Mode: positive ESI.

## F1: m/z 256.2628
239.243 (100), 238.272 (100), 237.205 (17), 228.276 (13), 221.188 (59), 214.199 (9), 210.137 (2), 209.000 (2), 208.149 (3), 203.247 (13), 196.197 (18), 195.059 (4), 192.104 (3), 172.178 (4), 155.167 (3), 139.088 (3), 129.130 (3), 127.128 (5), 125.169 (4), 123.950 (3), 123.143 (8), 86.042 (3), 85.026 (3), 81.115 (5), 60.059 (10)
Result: Best ion formula, uncertain: C16H34NO+. Some main peaks are unassigned, so the spectrum may be mixed. RT = 24.5 min

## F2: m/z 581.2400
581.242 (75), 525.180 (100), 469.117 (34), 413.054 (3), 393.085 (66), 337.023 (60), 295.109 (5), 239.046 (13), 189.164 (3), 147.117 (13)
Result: Ranked ion formulas (unconfirmed): C23H42NaO15+ (score 0.17, explains 98%). Precursor loses C4H8 to 525.180. Small ions: 147.117 C11H15+. RT = 23.9 min

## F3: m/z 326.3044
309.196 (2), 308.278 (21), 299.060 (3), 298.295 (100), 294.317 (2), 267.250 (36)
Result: The ion is C20H40NO2+. Some main peaks are unassigned, so the spectrum may be mixed. RT = 24.0 min

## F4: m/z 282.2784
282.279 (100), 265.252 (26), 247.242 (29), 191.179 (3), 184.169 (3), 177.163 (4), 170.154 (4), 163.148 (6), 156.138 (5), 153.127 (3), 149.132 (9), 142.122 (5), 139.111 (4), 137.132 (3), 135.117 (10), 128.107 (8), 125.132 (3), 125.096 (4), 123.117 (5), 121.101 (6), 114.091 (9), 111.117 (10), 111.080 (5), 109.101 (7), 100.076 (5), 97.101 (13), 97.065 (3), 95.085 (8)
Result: Tentatively the lipid FA 18:1 amide (C18H35NO, [M+H]+). (p = 0.61). RT = 24.2 min.
Peaks: 95.085 = C7H11+; 97.065 = C6H9O+; 97.101 = C7H13+; 100.076 = C5H10NO+; 109.101 = C8H13+; 111.080 = C7H11O+; 111.117 = C8H15+; 114.091 = C6H12NO+; 121.101 = C9H13+; 123.117 = C9H15+; 125.096 = C8H13O+; 125.132 = C9H17+; 128.107 = C7H14NO+; 135.117 = C10H15+; 137.132 = C10H17+; 139.111 = C9H15O+; 142.122 = C8H16NO+; 149.132 = C11H17+; 153.127 = C10H17O+; 156.138 = C9H18NO+; 170.154 = C10H20NO+; 184.169 = C11H22NO+ (C7H14 lost); 247.242 = C18H31+ (H2O + NH3 lost); 265.252 = C18H33O+ (NH3 lost); 282.279 = C18H36NO+ (precursor)

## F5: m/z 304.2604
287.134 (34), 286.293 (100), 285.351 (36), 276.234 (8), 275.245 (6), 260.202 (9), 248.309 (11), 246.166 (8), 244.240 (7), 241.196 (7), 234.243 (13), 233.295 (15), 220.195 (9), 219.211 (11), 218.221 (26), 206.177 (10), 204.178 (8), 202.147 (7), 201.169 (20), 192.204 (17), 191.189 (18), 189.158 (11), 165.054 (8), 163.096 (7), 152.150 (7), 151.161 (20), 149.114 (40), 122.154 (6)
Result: The ion is C18H35NNaO+. This ion alone may not settle the call. Some main peaks are unassigned, so the spectrum may be mixed. RT = 24.5 min

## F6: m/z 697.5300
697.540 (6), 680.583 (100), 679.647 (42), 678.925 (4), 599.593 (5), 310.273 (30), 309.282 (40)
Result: Best ion formula, uncertain: C36H74NO11+. What was isolated is the M+1 isotope of that ion. RT = 24.5 min

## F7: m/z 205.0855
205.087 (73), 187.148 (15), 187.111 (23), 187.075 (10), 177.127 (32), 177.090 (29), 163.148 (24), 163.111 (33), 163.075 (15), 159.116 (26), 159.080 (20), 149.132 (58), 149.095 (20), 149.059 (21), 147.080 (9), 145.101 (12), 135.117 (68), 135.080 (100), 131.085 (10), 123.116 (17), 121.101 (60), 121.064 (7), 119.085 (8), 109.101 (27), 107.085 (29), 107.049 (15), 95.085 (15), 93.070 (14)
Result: The ion is C12H13O3+. RT = 24.3 min

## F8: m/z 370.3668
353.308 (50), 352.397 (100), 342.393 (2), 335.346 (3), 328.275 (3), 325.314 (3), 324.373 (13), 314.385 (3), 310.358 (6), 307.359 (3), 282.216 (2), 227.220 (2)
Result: Best ion formula, uncertain: C23H48NO2+. A better scan would help confirm this. Some main peaks are unassigned, so the spectrum may be mixed. RT = 23.9 min

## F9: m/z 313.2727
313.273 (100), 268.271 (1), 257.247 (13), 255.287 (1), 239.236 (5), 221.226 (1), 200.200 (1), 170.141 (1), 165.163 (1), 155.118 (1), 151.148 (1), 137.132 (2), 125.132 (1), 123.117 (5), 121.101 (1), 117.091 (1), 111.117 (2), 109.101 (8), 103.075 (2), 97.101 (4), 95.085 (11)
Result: Probably MG 16:0, C19H38O4, as [M+H-H2O]+. (p = 0.74). RT = 24.6 min.
Peaks: 95.085 = C7H11+; 97.101 = C7H13+; 103.075 = C5H11O2+; 109.101 = C8H13+; 111.117 = C8H15+; 117.091 = C6H13O2+; 121.101 = C9H13+; 123.117 = C9H15+; 125.132 = C9H17+; 137.132 = C10H17+; 151.148 = C11H19+; 165.163 = C12H21+; 221.226 = C16H29+ (C3H8O3 lost); 239.236 = C16H31O+ (C3H6O2 lost); 257.247 = C16H33O2+ (C3H4O lost); 313.273 = C19H37O3+ (precursor)

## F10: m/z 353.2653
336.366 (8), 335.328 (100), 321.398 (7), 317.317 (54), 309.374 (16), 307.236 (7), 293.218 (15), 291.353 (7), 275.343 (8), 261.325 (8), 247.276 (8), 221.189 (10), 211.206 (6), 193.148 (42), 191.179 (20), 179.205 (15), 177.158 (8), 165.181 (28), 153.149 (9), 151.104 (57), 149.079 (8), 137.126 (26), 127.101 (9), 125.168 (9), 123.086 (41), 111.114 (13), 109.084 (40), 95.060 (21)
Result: Best ion formula, uncertain: C19H38NaO4+. This ion alone may not settle the call. Some main peaks are unassigned, so the spectrum may be mixed. RT = 24.7 min

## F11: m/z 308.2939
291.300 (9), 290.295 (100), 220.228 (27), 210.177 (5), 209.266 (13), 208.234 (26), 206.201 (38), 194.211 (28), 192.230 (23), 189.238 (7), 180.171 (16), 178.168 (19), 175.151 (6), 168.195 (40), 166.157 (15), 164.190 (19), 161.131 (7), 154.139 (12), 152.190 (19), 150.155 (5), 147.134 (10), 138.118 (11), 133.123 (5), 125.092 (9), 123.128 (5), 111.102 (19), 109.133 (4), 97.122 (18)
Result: The ion is C20H38NO+. A better scan would help confirm this. Some main peaks are unassigned, so the spectrum may be mixed. RT = 24.4 min

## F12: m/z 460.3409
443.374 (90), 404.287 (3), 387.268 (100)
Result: The ion is C28H46NO4+. A better scan would help confirm this. Some main peaks are unassigned, so the spectrum may be mixed. RT = 24.7 min

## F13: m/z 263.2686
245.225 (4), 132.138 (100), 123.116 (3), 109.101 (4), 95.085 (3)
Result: Best ion formula, uncertain: C14H35N2O2+. (p = 0.74). RT = 24.5 min.
Peaks: 109.101 = C8H13+; 132.138 = C7H18NO+

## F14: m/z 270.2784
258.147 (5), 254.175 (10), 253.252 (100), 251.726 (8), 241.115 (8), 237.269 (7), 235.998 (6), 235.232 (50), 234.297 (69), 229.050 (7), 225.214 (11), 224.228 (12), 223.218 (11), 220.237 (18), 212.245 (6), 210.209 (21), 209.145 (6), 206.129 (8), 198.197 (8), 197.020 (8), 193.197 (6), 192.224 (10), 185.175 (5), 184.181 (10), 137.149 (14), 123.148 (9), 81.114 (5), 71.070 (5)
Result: The ion is C17H36NO+. RT = 24.5 min

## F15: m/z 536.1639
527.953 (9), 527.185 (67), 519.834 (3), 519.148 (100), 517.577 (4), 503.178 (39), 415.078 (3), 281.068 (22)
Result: Reads as siloxane background ion. A better scan would help confirm this. (p = 0.93). RT = 24.2 min

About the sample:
Sample origin: Homo sapiens
Instrument: LTQ Orbitrap Velos
Study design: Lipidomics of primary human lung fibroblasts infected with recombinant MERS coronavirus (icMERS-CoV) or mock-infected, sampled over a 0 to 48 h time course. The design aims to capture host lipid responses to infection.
Sample metadata: material: primary lung fibroblasts; treatment: icMERS-CoV infection; time: 48 h; method: lipidomics LC-MS/MS, HSST3 column, positive mode
Dataset: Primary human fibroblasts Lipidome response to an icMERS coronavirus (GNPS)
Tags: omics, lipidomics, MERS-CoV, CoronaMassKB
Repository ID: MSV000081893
